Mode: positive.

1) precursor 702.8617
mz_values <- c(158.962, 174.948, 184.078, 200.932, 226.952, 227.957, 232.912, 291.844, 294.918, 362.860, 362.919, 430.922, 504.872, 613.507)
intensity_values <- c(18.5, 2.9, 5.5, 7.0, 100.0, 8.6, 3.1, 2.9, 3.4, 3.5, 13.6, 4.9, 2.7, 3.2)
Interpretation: Probably not a sample metabolite as such: salt cluster ion, C7H14O21P2Na9+. A better scan would help confirm this. Retention 9.0 min.

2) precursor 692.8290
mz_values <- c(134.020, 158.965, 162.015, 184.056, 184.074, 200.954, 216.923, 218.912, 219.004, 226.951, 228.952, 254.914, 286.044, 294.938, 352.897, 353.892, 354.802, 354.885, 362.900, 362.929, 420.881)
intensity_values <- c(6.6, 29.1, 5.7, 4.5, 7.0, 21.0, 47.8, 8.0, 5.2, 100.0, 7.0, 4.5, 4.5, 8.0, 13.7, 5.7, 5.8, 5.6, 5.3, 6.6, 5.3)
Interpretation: Reads as inorganic or metal-containing ion. Retention 9.5 min.

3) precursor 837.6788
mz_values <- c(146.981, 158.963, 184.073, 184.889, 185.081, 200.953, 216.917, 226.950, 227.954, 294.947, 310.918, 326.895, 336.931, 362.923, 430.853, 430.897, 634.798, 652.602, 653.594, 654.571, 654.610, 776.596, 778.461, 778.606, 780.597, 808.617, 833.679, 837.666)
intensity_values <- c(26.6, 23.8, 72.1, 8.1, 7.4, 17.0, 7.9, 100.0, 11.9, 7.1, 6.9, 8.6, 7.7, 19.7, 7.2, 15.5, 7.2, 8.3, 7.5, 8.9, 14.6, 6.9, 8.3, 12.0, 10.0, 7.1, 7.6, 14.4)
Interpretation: Best ion formula, uncertain: C47H95N2NaO6P+. A better scan would help confirm this. Retention 8.7 min.

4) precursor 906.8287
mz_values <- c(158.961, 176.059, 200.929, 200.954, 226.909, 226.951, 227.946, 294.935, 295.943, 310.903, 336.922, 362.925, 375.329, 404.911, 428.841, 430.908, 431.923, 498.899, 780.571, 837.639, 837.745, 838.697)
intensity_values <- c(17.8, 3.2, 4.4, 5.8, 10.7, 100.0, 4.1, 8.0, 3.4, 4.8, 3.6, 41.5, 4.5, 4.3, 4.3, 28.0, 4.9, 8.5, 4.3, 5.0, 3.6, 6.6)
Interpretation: Probably not a sample metabolite as such: salt cluster ion, C13H13O26Na14+. Retention 9.1 min.

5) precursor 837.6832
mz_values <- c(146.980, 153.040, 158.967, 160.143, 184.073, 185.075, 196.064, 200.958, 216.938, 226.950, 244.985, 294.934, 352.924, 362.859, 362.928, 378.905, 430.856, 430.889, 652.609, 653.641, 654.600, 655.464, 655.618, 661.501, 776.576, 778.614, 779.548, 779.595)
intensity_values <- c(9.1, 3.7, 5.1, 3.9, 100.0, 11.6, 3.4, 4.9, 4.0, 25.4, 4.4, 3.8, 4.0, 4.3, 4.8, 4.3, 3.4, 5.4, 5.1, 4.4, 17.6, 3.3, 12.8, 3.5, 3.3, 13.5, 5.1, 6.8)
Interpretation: Best ion formula, uncertain: C49H94N2O6P+. Retention 8.1 min.
Peaks:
  184.073: C5H15NO4P+
  778.614: C46H85NO6P+ (C3H9N lost)

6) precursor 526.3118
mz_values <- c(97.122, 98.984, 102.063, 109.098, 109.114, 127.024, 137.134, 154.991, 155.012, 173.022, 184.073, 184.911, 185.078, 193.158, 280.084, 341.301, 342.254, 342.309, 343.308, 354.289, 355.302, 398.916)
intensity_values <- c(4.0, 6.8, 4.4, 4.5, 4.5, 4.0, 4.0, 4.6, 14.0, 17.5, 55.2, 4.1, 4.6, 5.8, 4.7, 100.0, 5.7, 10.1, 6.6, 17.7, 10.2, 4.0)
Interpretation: A weak lead: LPS 18:0, C24H48NO9P, [M+H]+. Retention 6.5 min.
Peaks:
  98.984: H4O4P+
  154.991: C6H4O3P+
  184.073: C5H15NO4P+
  193.158: C13H21O+
  341.301: C21H41O3+

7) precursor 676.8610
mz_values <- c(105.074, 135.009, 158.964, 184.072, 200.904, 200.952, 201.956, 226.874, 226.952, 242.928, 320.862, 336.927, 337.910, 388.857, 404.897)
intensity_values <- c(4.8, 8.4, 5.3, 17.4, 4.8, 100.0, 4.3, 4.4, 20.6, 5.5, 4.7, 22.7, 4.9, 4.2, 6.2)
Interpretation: Reads as inorganic or metal-containing ion. Retention 8.4 min.

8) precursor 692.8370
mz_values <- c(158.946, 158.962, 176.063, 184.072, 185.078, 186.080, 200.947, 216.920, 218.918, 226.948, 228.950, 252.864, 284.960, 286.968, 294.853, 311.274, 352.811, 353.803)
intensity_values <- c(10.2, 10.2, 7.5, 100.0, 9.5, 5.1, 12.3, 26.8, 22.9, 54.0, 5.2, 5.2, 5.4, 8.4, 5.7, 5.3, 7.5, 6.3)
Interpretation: Reads as inorganic or metal-containing ion. Retention 8.6 min.

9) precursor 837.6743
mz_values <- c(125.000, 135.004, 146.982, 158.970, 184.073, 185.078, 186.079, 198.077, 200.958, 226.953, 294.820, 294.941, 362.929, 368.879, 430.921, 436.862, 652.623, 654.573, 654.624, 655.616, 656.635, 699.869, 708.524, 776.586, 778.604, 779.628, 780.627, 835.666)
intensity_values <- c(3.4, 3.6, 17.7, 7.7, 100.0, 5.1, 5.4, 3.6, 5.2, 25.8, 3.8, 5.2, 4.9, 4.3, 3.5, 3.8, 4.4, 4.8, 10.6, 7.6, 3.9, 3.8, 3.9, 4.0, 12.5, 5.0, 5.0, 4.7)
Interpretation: A weak lead: SM 44:4;O2, C49H93N2O6P, [M+H]+. A better scan would help confirm this. Retention 8.0 min.
Peaks:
  184.073: C5H15NO4P+
  778.604: C46H85NO6P+ (C3H9N lost)
  779.628: C47H88O6P+ (C2H6N2 lost)
  780.627: C46H87NO6P+ (C3H7N lost)

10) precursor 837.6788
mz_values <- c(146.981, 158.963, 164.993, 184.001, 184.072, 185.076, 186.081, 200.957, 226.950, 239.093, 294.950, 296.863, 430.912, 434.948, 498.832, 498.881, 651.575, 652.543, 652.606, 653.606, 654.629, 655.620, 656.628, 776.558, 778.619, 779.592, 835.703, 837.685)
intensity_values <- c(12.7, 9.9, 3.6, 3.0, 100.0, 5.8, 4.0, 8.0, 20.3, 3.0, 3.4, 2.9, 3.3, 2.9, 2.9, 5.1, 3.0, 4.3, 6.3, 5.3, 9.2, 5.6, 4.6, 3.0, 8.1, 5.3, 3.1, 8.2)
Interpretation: Best ion formula, uncertain: C47H95N2NaO6P+. A better scan would help confirm this. Retention 8.2 min.

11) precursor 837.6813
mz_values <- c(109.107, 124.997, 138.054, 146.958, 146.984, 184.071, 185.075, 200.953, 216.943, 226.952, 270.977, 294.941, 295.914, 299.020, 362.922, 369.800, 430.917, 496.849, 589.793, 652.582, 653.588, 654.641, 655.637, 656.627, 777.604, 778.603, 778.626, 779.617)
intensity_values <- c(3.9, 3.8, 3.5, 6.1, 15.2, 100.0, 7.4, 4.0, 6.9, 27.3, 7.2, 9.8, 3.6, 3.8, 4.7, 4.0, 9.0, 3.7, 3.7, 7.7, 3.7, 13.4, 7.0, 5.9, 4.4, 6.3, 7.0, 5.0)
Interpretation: C49H94N2O6P+; most likely C49H93N2O6P as [M+H]+. No structure assigned. Retention 7.9 min.
Peaks:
  146.958: C2N2O4P+
  146.984: C4H4O4P+
  184.071: C5H15NO4P+
  778.603: C46H85NO6P+ (C3H9N lost)

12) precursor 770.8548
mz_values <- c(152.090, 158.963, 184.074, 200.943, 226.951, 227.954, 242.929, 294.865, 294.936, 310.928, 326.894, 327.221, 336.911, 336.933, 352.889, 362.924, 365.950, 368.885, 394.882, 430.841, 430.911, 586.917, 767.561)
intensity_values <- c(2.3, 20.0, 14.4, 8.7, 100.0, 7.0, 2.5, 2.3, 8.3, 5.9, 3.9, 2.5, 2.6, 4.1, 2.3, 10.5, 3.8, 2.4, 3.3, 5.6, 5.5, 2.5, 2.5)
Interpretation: Probably not a sample metabolite as such: salt cluster ion, C11H7O18F6Na10+. A better scan would help confirm this. Retention 9.2 min.

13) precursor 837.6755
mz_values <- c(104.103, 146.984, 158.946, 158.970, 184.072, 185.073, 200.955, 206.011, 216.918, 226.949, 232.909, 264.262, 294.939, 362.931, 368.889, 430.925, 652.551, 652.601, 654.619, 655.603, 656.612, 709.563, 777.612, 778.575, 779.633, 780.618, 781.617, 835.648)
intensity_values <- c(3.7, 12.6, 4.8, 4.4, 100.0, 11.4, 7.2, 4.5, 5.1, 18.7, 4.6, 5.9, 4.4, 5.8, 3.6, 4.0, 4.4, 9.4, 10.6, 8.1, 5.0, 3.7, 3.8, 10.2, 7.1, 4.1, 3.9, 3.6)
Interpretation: Best ion formula, uncertain: C49H94N2O6P+. A better scan would help confirm this. Retention 8.0 min.
Peaks:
  146.984: C4H4O4P+
  184.072: C5H15NO4P+
  652.601: C44H78NO2+
  654.619: C44H80NO2+
  779.633: C47H88O6P+ (C2H6N2 lost)
  780.618: C46H87NO6P+ (C3H7N lost)

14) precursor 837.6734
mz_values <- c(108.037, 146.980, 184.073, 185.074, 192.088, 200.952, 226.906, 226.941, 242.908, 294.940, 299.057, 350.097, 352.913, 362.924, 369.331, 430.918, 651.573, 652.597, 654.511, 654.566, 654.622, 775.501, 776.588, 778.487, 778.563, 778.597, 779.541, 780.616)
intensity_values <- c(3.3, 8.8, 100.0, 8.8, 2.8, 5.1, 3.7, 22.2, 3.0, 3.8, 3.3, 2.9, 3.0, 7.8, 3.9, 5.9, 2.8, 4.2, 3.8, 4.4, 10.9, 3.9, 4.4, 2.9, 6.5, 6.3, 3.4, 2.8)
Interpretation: Best ion formula, uncertain: C49H94N2O6P+. A better scan would help confirm this. Retention 8.0 min.
Peaks:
  184.073: C5H15NO4P+
  652.597: C44H78NO2+

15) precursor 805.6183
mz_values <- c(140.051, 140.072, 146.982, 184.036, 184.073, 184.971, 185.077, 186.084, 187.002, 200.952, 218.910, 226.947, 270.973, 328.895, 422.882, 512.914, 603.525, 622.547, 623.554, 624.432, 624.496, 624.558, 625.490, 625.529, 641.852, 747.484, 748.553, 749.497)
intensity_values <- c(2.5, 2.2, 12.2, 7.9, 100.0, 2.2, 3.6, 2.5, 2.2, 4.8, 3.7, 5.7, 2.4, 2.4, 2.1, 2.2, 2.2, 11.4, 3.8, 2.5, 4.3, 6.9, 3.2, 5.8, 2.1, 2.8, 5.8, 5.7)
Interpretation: C47H86N2O6P+; most likely C47H85N2O6P as [M+H]+. No structure assigned. Retention 7.6 min.
Peaks:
  184.036: C4H11NO5P+
  184.073: C5H15NO4P+

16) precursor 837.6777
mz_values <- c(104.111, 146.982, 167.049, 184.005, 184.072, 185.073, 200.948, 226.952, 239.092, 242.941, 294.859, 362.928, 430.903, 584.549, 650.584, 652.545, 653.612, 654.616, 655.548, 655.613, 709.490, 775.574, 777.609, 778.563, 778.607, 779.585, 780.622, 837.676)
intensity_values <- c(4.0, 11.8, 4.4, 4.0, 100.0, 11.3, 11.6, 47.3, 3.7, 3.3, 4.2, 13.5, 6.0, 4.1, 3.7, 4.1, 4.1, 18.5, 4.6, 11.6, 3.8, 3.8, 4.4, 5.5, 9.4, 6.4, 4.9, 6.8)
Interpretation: A weak lead: SM 44:4;O2, C49H93N2O6P, [M+H]+. Retention 8.3 min.
Peaks:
  167.049: C12H7O+
  184.072: C5H15NO4P+
  654.616: C44H80NO2+
  777.609: C47H86O6P+ (C2H8N2 lost)
  778.607: C46H85NO6P+ (C3H9N lost)
  780.622: C46H87NO6P+ (C3H7N lost)
  837.676: precursor

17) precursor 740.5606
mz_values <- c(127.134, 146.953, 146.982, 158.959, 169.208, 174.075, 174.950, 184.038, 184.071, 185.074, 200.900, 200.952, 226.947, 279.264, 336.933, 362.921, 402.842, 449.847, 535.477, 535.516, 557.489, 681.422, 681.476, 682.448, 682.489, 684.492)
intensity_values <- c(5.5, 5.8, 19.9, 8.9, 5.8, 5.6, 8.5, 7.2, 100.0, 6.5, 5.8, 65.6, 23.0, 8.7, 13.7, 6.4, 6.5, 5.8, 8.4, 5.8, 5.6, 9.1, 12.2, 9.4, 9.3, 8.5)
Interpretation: Best ion formula, uncertain: C42H79NO7P+. Some main peaks are unassigned, so the spectrum may be mixed. Retention 8.6 min.

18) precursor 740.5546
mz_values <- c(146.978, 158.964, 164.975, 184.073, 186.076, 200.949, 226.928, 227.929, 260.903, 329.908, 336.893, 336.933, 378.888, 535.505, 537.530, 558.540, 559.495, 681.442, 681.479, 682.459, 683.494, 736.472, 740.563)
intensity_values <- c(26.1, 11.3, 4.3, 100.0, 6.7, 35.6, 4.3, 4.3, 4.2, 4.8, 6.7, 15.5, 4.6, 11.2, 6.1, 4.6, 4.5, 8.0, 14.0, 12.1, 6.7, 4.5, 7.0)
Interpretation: Likely the lipid PC O-34:4 (C42H78NO7P, [M+H]+). Retention 8.5 min.
Peaks:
  184.073: C5H15NO4P+
  535.505: C35H67O3+
  681.479: C39H70O7P+ (C3H9N lost)
  683.494: C39H72O7P+ (C3H7N lost)
  740.563: precursor

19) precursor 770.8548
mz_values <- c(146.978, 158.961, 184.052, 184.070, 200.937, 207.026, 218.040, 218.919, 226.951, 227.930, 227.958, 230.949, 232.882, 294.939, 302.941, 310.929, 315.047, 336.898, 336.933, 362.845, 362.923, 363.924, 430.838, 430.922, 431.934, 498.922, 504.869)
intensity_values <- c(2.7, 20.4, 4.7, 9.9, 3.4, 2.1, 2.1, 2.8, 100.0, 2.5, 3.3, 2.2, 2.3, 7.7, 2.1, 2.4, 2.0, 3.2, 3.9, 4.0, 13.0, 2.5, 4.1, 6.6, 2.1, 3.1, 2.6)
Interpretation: Probably not a sample metabolite as such: salt cluster ion, C11H7O18F6Na10+. Retention 9.3 min.

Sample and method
Acquired on: maXis
Run type: blank
Method: positive mode LC-MS/MS, maXis
Data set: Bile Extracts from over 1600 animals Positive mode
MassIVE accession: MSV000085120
